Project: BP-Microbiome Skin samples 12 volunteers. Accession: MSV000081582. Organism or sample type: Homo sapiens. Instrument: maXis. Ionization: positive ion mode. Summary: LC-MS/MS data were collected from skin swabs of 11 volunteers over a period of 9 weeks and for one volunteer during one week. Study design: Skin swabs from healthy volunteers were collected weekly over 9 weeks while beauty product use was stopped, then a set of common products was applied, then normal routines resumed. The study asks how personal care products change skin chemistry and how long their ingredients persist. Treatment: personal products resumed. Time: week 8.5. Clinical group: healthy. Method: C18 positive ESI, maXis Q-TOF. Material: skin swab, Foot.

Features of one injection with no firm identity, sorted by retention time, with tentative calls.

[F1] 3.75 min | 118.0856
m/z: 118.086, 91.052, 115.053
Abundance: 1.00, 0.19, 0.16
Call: The ion is C5H12NO2+. This scan alone may not settle the call.

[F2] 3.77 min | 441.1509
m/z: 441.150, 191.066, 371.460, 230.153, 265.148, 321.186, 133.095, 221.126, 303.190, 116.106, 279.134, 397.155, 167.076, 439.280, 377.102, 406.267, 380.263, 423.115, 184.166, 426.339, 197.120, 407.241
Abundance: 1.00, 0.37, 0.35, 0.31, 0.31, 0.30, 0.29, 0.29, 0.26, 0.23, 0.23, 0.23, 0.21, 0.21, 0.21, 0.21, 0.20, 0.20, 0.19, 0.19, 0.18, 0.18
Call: The ion is C22H26NaO8+. This ion alone may not settle the call. Much of the strong signal is not assigned to this ion.

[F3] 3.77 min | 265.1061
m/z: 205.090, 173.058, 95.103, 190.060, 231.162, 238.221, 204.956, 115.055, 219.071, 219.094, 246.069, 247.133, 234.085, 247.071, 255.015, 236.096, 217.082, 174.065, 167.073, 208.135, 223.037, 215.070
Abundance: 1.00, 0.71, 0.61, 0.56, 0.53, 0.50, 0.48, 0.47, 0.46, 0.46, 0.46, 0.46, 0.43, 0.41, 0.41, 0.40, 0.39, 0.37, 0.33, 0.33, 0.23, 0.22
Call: Ion formula probably C14H17O5+. This scan alone may not settle the call. Much of the strong signal is not assigned to this ion.

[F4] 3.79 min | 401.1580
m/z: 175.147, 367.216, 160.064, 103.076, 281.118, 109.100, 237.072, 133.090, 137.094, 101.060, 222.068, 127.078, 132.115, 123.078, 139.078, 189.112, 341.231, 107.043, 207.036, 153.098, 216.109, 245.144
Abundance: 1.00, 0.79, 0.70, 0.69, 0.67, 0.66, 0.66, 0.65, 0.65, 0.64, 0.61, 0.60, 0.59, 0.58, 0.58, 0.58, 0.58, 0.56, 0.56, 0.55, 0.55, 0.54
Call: Ion formula probably C22H25O7+. This scan alone may not settle the call. Much of the strong signal is not assigned to this ion.

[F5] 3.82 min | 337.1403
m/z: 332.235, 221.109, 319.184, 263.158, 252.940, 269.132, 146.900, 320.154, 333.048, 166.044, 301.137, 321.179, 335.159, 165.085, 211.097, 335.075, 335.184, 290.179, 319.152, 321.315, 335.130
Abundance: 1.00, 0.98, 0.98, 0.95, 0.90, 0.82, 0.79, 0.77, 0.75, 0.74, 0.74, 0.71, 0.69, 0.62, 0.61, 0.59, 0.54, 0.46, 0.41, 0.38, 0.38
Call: Ion formula probably C19H22NaO4+. This ion alone may not settle the call. Much of the strong signal is not assigned to this ion.

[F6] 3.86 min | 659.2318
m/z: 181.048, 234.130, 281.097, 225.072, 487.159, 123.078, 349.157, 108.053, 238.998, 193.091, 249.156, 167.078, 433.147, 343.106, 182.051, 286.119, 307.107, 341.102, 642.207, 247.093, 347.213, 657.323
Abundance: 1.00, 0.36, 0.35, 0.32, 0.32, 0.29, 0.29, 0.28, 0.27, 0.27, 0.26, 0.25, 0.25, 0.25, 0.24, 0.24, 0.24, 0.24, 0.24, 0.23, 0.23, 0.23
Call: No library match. No formula scored well. Neutral losses: NH3 to 642.207.

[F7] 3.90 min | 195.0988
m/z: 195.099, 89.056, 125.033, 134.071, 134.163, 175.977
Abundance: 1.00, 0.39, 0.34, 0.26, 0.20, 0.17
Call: Ion formula probably C9H16NaO3+. This ion alone may not settle the call.

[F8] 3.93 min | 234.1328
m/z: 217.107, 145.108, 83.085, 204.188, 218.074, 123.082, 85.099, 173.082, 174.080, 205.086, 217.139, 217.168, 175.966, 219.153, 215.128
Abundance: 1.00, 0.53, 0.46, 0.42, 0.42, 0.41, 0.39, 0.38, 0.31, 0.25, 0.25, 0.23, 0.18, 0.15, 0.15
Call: The ion is C10H20NO5+. This scan alone may not settle the call.
